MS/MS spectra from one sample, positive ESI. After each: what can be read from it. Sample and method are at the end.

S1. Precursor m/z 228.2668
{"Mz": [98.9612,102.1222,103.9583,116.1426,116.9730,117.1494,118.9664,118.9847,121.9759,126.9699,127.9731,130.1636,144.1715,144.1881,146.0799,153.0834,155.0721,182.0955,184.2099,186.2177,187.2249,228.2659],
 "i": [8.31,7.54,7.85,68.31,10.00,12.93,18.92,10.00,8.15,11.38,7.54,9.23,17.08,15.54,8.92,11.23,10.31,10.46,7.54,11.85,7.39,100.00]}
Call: Best ion formula, uncertain: C15H34N+. A better scan would help confirm this. Eluted at 762 s.

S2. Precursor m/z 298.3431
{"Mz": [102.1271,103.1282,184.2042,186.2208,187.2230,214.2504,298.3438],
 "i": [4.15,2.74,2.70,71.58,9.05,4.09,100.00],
 "label": ["C6H16N+ (C14H28 lost)","","","C12H28N+ (C8H16 lost)","","","precursor"]}
Call: Best ion formula, uncertain: C20H44N+. Class: Organonitrogen compounds. A better scan would help confirm this. Eluted at 765 s.

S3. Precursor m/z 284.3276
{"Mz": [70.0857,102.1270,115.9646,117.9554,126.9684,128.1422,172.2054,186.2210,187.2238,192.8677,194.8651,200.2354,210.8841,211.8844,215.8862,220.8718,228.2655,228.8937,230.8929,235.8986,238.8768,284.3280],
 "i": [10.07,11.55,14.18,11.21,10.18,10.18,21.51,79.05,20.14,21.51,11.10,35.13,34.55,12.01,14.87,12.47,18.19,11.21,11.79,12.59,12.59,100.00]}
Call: Precursor loses C4H8 to 228.2655. By mass alone: 172.2054 C11H26N+, 128.1422 C8H18N+, 102.1270 C6H16N+. No confident formula. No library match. Eluted at 770 s.

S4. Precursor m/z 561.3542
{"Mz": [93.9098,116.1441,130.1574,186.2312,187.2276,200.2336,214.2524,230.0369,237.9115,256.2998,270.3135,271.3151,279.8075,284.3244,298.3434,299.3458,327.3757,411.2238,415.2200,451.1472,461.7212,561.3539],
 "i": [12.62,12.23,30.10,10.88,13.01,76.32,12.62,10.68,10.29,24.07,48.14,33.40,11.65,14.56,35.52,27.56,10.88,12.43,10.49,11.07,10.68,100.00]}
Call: By mass alone: 130.1574 C8H20N+, 116.1441 C7H18N+. No confident formula. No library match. Eluted at 774 s.

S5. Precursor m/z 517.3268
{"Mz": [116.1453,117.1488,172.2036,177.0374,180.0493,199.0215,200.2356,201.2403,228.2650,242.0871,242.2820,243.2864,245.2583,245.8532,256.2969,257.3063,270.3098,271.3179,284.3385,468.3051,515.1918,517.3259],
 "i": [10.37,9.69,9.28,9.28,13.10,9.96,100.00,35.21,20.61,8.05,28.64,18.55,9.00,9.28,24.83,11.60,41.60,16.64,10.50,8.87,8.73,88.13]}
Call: By mass alone: 116.1453 C7H18N+. No confident formula. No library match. Eluted at 777 s.

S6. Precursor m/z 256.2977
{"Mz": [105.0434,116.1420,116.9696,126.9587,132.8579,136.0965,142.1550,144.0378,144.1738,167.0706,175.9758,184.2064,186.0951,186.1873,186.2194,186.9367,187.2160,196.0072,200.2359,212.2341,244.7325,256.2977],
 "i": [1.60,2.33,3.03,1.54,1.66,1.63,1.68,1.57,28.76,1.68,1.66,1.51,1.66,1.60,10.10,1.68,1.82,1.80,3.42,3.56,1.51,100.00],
 "label": ["","C7H18N+ (C10H20 lost)","","","","","","","C9H22N+ (C8H16 lost)","","","C12H26N+ (C5H12 lost)","","","","","","","C13H30N+ (C4H8 lost)","","","precursor"]}
Call: Ion formula C17H38N+; adduct and structure open. A better scan would help confirm this. Eluted at 782 s.

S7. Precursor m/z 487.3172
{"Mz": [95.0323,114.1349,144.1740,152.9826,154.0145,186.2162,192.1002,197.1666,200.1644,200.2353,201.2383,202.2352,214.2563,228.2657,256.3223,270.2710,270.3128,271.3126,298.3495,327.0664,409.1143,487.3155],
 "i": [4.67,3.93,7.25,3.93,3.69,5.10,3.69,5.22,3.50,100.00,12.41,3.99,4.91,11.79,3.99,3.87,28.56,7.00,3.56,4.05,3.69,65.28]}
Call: By mass alone: 144.1740 C9H22N+. Tentative formulas, best first: C28H43N2O5+, score 0.14. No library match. Eluted at 786 s.

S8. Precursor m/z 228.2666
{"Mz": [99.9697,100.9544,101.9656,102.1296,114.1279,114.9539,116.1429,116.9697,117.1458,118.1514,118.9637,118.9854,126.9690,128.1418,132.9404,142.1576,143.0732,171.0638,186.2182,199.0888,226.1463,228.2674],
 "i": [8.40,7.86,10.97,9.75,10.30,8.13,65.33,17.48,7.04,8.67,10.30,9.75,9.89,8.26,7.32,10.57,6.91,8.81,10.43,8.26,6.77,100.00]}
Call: Best ion formula, uncertain: C15H34N+. Eluted at 792 s.

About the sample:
Source given for the study: environmental samples
Mass spectrometer: maXis
Preparation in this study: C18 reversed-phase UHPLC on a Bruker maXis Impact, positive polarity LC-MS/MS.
Study design: Bacteria isolated from several cave sites were profiled by untargeted LC-MS/MS metabolomics. Samples were run on multi-well plates together with blank and wash runs.
Sample: setting: cave; material: bacterial isolate
Data set: Cave Bacteria Metabolic Profiling
